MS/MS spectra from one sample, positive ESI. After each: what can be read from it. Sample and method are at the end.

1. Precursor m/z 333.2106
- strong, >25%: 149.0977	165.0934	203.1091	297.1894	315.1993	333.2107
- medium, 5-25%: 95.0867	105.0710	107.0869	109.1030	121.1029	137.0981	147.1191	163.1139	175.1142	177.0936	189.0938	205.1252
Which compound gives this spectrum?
Ion formula C20H29O4+; adduct and structure open. Estimated probability 1.00. Eluted at 388 s.
Peak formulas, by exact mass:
- m/z 95.0867 C7H11+
- m/z 105.0710 C8H9+
- m/z 107.0869 C8H11+
- m/z 109.1030 C8H13+
- m/z 121.1029 C9H13+
- m/z 137.0981 C9H13O+
- m/z 149.0977 C10H13O+
- m/z 163.1139 C11H15O+
- m/z 203.1091 C13H15O2+
- m/z 315.1993 C20H27O3+

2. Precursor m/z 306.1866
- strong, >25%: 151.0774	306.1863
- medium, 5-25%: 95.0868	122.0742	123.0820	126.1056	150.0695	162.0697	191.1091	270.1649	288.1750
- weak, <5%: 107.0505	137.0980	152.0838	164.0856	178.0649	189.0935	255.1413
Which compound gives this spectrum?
Small ions: 95.0868 C7H11+. Ranked ion formulas (unconfirmed): C13H28N3O3S+, score 0.48. Eluted at 388 s.

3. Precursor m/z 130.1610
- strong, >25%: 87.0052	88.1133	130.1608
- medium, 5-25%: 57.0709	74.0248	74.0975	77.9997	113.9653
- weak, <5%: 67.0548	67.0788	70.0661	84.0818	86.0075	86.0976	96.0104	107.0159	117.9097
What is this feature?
Ion formula C8H20N+; adduct and structure open. Likely class: Organonitrogen compounds. A better scan would help confirm this. Estimated probability 0.96. Eluted at 389 s.
Peak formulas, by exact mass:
- m/z 57.0709 C4H9+
- m/z 74.0975 C4H12N+
- m/z 88.1133 C5H14N+
- m/z 130.1608 C8H20N+ (precursor)

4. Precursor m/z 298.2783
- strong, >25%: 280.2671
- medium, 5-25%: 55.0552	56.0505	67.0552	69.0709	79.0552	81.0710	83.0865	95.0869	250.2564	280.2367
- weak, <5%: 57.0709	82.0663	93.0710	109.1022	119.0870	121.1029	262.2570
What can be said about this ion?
Best ion formula, uncertain: C18H36NO2+. A better scan would help confirm this. Estimated probability 0.70. Eluted at 390 s.
Peak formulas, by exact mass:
- m/z 55.0552 C4H7+
- m/z 56.0505 C3H6N+
- m/z 67.0552 C5H7+
- m/z 69.0709 C5H9+
- m/z 79.0552 C6H7+
- m/z 81.0710 C6H9+
- m/z 83.0865 C6H11+
- m/z 93.0710 C7H9+
- m/z 95.0869 C7H11+
- m/z 109.1022 C8H13+
- m/z 119.0870 C9H11+
- m/z 121.1029 C9H13+
- m/z 280.2671 C18H34NO+

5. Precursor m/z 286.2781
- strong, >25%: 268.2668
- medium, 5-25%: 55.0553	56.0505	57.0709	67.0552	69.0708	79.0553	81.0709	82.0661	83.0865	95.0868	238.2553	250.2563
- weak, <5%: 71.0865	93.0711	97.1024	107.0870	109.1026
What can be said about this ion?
C17H36NO2+; most likely C17H35NO2 as [M+H]+. No structure assigned. A better scan would help confirm this. Estimated probability 0.75. Eluted at 390 s.
Peak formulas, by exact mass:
- m/z 55.0553 C4H7+
- m/z 56.0505 C3H6N+
- m/z 57.0709 C4H9+
- m/z 67.0552 C5H7+
- m/z 69.0708 C5H9+
- m/z 79.0553 C6H7+
- m/z 81.0709 C6H9+
- m/z 82.0661 C5H8N+
- m/z 83.0865 C6H11+
- m/z 93.0711 C7H9+
- m/z 95.0868 C7H11+
- m/z 238.2553 C16H32N+
- m/z 268.2668 C17H34NO+

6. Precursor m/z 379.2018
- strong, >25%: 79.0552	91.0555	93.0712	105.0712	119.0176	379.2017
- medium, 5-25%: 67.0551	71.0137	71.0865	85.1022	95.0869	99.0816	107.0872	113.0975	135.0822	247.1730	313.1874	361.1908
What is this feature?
Precursor loses H2O to 361.1908. Small ions: 107.0872 C8H11+, 95.0869 C7H11+, 93.0712 C7H9+, 85.1022 C6H13+, 79.0552 C6H7+, 71.0865 C5H11+, 71.0137 C3H3O2+, 67.0551 C5H7+. Ranked ion formulas (unconfirmed): C15H31N4O5S+, score 0.20. Eluted at 391 s.

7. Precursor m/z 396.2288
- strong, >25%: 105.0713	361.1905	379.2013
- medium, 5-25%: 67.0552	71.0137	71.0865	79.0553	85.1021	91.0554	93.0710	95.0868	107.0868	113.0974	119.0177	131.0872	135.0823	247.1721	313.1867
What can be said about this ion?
Precursor loses NH3 to 379.2013, H2O + NH3 to 361.1905. Small ions: 107.0868 C8H11+, 95.0868 C7H11+, 93.0710 C7H9+, 85.1021 C6H13+, 79.0553 C6H7+, 71.0865 C5H11+, 71.0137 C3H3O2+, 67.0552 C5H7+. Ranked ion formulas (unconfirmed): C18H35N3NaO3S+, score 0.21. Eluted at 391 s.

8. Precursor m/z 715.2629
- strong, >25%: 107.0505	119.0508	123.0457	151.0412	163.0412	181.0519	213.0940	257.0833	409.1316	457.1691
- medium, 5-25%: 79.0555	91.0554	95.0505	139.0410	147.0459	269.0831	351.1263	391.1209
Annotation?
Best ion formula, uncertain: C43H39O10+. A better scan would help confirm this. Estimated probability 0.69. Eluted at 392 s.
Peak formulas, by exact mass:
- m/z 79.0555 C6H7+
- m/z 91.0554 C7H7+
- m/z 95.0505 C6H7O+
- m/z 107.0505 C7H7O+
- m/z 119.0508 C8H7O+
- m/z 123.0457 C7H7O2+
- m/z 139.0410 C7H7O3+
- m/z 147.0459 C9H7O2+
- m/z 181.0519 C9H9O4+
- m/z 257.0833 C15H13O4+
- m/z 269.0831 C16H13O4+
- m/z 391.1209 C23H19O6+
- m/z 409.1316 C23H21O7+
- m/z 457.1691 C28H25O6+

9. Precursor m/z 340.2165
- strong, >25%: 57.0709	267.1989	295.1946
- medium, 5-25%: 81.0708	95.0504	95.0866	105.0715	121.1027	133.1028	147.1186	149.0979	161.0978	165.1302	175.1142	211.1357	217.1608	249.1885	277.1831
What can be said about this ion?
Ion formula C18H30NO5+; adduct and structure open. A better scan would help confirm this. Estimated probability 0.93. Eluted at 393 s.
Peak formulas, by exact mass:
- m/z 57.0709 C4H9+
- m/z 81.0708 C6H9+
- m/z 95.0504 C6H7O+
- m/z 95.0866 C7H11+
- m/z 105.0715 C8H9+
- m/z 121.1027 C9H13+
- m/z 133.1028 C10H13+
- m/z 147.1186 C11H15+
- m/z 149.0979 C10H13O+
- m/z 161.0978 C11H13O+
- m/z 217.1608 C15H21O+
- m/z 267.1989 C16H27O3+
- m/z 277.1831 C17H25O3+

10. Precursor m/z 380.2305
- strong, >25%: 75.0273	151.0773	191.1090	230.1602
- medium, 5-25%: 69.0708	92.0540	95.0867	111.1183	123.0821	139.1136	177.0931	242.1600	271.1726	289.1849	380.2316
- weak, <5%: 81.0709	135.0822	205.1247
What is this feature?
C21H34NO3S+; most likely C21H33NO3S as [M+H]+. No structure assigned. Likely class: Benzopyrans. A better scan would help confirm this. Estimated probability 0.85. Eluted at 393 s.
Candidates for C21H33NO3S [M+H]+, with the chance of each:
- CSCCNC(=O)C(C)CCCC1(C)CCc2cc(O)c(C)c(C)c2O1 (in silico) (17%)
- something else (83%)
Peak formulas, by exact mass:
- m/z 69.0708 C5H9+
- m/z 75.0273 C3H7S+
- m/z 81.0709 C6H9+
- m/z 92.0540 C3H10NS+
- m/z 95.0867 C7H11+
- m/z 111.1183 C8H15+
- m/z 123.0821 C8H11O+
- m/z 139.1136 C9H15O+
- m/z 230.1602 C12H24NOS+
- m/z 242.1600 C13H24NOS+
- m/z 289.1849 C15H29O3S+

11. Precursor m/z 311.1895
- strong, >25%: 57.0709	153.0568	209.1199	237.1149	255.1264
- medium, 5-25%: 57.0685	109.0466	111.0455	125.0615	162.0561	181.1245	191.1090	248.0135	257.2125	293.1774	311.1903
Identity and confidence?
Best ion formula, uncertain: C17H27O5+. Estimated probability 0.74. Eluted at 394 s.
Peak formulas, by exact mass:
- m/z 57.0685 C4H9+
- m/z 57.0709 C4H9+
- m/z 111.0455 C6H7O2+
- m/z 125.0615 C7H9O2+
- m/z 181.1245 C11H17O2+
- m/z 191.1090 C12H15O2+
- m/z 209.1199 C12H17O3+
- m/z 237.1149 C13H17O4+
- m/z 293.1774 C17H25O4+

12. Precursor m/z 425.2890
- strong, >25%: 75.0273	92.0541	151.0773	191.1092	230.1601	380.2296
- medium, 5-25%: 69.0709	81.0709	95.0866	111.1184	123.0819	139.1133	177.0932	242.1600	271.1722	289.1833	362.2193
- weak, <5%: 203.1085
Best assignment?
Precursor loses C2H7N to 380.2296. Small ions: 111.1184 C8H15+, 95.0866 C7H11+, 81.0709 C6H9+, 69.0709 C5H9+. Eluted at 394 s.

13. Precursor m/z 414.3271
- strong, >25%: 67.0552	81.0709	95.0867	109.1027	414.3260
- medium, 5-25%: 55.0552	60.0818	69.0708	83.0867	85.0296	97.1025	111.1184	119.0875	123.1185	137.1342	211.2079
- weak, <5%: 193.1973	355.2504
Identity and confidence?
C23H44NO5+; most likely C23H43NO5 as [M+H]+. No structure assigned. A better scan would help confirm this. Estimated probability 0.76. Eluted at 394 s.
Peak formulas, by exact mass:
- m/z 55.0552 C4H7+
- m/z 60.0818 C3H10N+
- m/z 67.0552 C5H7+
- m/z 69.0708 C5H9+
- m/z 81.0709 C6H9+
- m/z 83.0867 C6H11+
- m/z 85.0296 C4H5O2+
- m/z 95.0867 C7H11+
- m/z 97.1025 C7H13+
- m/z 109.1027 C8H13+
- m/z 111.1184 C8H15+
- m/z 119.0875 C9H11+
- m/z 123.1185 C9H15+
- m/z 137.1342 C10H17+
- m/z 193.1973 C14H25+
- m/z 211.2079 C14H27O+
- m/z 355.2504 C20H35O5+
- m/z 414.3260 C23H44NO5+ (precursor)

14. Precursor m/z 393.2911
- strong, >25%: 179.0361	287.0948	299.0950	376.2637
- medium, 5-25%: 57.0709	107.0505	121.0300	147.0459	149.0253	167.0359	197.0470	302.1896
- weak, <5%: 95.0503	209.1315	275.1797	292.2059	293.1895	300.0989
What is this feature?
Ion formula C21H37N4O3+; adduct and structure open. Eluted at 395 s.

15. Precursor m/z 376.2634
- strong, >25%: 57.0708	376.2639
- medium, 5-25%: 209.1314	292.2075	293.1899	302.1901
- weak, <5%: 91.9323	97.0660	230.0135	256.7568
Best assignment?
Likely CC(C)(C)C(=O)Nc1cc(NC(=O)C(C)(C)C)cc(NC(=O)C(C)(C)C)c1 (C21H33N3O3, [M+H]+). Estimated probability 0.71. Eluted at 395 s.
Candidates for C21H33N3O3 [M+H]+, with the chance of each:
- CC(C)(C)C(=O)Nc1cc(NC(=O)C(C)(C)C)cc(NC(=O)C(C)(C)C)c1 (71%)
- something else (29%)
Peak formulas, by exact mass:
- m/z 57.0708 C4H9+
- m/z 97.0660 C6H9O+
- m/z 302.1901 C17H24N3O2+
- m/z 376.2639 C21H34N3O3+ (precursor)

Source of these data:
Sample origin: Mus musculus
Instrument: Q Exactive
Dataset: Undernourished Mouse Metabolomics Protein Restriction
